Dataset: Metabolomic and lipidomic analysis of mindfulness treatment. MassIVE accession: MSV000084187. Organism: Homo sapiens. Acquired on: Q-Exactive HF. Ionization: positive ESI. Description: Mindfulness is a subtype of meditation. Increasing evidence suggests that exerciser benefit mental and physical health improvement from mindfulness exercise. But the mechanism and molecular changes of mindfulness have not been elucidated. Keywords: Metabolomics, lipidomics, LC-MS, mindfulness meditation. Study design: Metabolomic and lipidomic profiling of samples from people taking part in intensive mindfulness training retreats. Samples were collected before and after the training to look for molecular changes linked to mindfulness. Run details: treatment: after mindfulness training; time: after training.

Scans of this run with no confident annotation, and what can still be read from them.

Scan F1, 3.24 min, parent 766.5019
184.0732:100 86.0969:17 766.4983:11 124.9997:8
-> Tentatively the lipid PC 34:6;O (C42H72NO9P, [M+H]+).
Peak formulas, by exact mass: 86.0969 C5H12N+; 124.9997 C2H6O4P+; 184.0732 C5H15NO4P+; 766.4983 precursor

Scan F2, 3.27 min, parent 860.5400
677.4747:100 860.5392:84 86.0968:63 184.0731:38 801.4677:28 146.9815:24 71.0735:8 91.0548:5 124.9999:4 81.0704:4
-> Likely the lipid PC 38:6;O2 (C46H80NO10P, [M+Na]+).
Peak formulas, by exact mass: 86.0968 C5H12N+; 91.0548 C7H7+; 146.9815 C2H5NaO4P+; 801.4677 C43H71NaO10P+ loss of C3H9N; 860.5392 precursor

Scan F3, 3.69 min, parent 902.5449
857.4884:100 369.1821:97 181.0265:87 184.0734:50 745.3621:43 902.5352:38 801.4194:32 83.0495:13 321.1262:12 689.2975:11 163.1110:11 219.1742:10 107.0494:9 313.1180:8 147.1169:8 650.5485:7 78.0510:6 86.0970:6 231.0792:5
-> Neutral losses: C2H7N to 857.4884. Fragments with one fitting formula: 147.1169 C11H15+, 107.0494 C7H7O+, 86.0970 C5H12N+, 83.0495 C5H7O+.

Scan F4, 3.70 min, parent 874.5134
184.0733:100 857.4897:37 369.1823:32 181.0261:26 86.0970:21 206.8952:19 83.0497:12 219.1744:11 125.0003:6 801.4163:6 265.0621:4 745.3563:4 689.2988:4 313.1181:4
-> Neutral losses: NH3 to 857.4897. Fragments with one fitting formula: 86.0970 C5H12N+, 83.0497 C5H7O+.

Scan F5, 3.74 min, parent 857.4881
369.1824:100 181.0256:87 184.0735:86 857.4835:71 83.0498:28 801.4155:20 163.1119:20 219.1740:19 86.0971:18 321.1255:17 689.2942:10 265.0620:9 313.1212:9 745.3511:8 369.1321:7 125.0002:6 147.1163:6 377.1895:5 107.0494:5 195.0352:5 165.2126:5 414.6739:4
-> Fragments with one fitting formula: 107.0494 C7H7O+, 86.0971 C5H12N+, 83.0498 C5H7O+.

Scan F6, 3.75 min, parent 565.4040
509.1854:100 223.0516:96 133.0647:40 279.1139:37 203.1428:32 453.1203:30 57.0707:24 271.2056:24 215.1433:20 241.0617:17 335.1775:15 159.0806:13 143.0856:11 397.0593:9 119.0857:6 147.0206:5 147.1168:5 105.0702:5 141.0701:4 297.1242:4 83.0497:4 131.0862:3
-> Composition C40H53O2+; not identified further. This scan alone may not settle the call. Much of the strong signal is not assigned to this ion.

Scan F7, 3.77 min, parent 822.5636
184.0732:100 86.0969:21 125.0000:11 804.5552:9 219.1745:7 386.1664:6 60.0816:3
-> C46H81NO9P+; most likely C46H80NO9P as [M+H]+. No structure assigned. Class: Glycerophospholipids.
Peak formulas, by exact mass: 86.0969 C5H12N+; 125.0000 C2H6O4P+; 184.0732 C5H15NO4P+; 219.1745 C15H23O+; 804.5552 C46H79NO8P+ loss of H2O

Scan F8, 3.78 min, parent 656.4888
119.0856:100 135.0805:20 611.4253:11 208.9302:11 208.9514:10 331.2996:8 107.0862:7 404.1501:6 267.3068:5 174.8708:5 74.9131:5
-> Fragments with one fitting formula: 119.0856 C9H11+, 107.0862 C8H11+. Candidate ion formulas, none certain: C40H66NO6+ 0.46; C37H70NO6S+ 0.10.

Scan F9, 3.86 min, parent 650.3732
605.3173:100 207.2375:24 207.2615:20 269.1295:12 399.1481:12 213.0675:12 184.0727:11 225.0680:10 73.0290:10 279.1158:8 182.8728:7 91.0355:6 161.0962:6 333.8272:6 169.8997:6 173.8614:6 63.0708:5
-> Neutral losses: C2H7N to 605.3173. Fragments with one fitting formula: 73.0290 C3H5O2+.

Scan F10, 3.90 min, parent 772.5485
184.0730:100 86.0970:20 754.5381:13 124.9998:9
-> Likely the lipid PC 34:3;O (C42H78NO9P, [M+H]+).
Peak formulas, by exact mass: 86.0970 C5H12N+; 124.9998 C2H6O4P+; 184.0730 C5H15NO4P+; 754.5381 C42H77NO8P+ loss of H2O

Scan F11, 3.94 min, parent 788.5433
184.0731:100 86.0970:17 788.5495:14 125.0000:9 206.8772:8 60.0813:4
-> Likely the lipid PS 36:2 (C42H78NO10P, [M+H]+).
Peak formulas, by exact mass: 60.0813 C3H10N+; 86.0970 C5H12N+; 125.0000 C2H6O4P+; 184.0731 C5H15NO4P+; 788.5495 precursor

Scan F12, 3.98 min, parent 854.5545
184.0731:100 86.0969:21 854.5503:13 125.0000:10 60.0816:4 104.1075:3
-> Tentatively the lipid PC 38:6;O3 (C46H80NO11P, [M+H]+).
Peak formulas, by exact mass: 86.0969 C5H12N+; 125.0000 C2H6O4P+; 184.0731 C5H15NO4P+; 854.5503 precursor

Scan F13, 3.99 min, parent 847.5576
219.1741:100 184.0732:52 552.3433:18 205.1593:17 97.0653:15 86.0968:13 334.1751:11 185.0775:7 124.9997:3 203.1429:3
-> Fragments with one fitting formula: 97.0653 C6H9O+, 86.0968 C5H12N+.

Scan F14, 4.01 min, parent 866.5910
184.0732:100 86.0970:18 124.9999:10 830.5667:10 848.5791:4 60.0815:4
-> Tentatively the lipid PC 40:6;O2 (C48H84NO10P, [M+H]+).
Peak formulas, by exact mass: 86.0970 C5H12N+; 124.9999 C2H6O4P+; 184.0732 C5H15NO4P+; 848.5791 C48H83NO9P+ loss of H2O

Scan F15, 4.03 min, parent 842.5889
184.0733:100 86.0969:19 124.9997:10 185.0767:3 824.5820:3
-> Tentatively the lipid PC 38:4;O2 (C46H84NO10P, [M+H]+).
Peak formulas, by exact mass: 86.0969 C5H12N+; 124.9997 C2H6O4P+; 184.0733 C5H15NO4P+

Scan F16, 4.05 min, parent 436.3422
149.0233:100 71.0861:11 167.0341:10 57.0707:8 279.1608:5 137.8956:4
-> C26H46NO4+; most likely C26H42O4 as [M+NH4]+. No structure assigned. Class: Benzene and substituted derivatives.
Chance of each structure for C26H42O4 [M+NH4]+: Dinonyl phthalate, CCCCCCCCCOC(=O)c1ccccc1C(=O)OCCCCCCCCC (11%); Octyl decyl phthalate, CCCCCCCCCCOC(=O)c1ccccc1C(=O)OCCCCCCCC (5%); 1-O-heptyl 2-O-undecyl benzene-1,2-dicarboxylate, CCCCCCCCCCCOC(=O)c1ccccc1C(=O)OCCCCCCC (4%); bis(2-ethylheptyl) benzene-1,2-dicarboxylate, CCCCCC(CC)COC(=O)c1ccccc1C(=O)OCC(CC)CCCCC (3%); something else (77%)
Peak formulas, by exact mass: 57.0707 C4H9+; 71.0861 C5H11+; 149.0233 C8H5O3+; 167.0341 C8H7O4+; 279.1608 C16H23O4+ loss of C10H23N

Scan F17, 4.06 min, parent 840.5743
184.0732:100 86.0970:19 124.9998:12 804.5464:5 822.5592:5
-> Tentatively the lipid PS 40:4 (C46H82NO10P, [M+H]+). This spectrum alone may not be enough to confirm it.
Peak formulas, by exact mass: 86.0970 C5H12N+; 124.9998 C2H6O4P+; 184.0732 C5H15NO4P+

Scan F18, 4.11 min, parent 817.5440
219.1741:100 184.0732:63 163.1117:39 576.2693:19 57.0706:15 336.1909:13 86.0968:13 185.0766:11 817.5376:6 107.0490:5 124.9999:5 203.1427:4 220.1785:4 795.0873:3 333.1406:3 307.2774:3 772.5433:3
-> Fragments with one fitting formula: 86.0968 C5H12N+, 57.0706 C4H9+.

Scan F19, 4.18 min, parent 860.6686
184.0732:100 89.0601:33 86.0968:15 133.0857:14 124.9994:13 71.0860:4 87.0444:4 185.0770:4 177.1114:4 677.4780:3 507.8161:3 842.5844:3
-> Fragments with one fitting formula: 89.0601 C4H9O2+, 86.0968 C5H12N+.

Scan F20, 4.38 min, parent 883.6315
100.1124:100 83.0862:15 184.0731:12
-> Fragments with one fitting formula: 100.1124 C6H14N+, 83.0862 C6H11+.

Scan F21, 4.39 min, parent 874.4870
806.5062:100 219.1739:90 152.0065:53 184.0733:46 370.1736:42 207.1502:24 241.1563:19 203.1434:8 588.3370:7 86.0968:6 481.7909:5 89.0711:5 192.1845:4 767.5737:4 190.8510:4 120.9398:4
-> Fragments with one fitting formula: 89.0711 C3H9N2O+, 86.0968 C5H12N+.

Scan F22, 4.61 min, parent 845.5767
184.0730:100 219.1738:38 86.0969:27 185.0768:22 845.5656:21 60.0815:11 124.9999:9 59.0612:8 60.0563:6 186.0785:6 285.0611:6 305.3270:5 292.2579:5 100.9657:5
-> Fragments with one fitting formula: 86.0969 C5H12N+, 60.0815 C3H10N+, 59.0612 C2H7N2+.
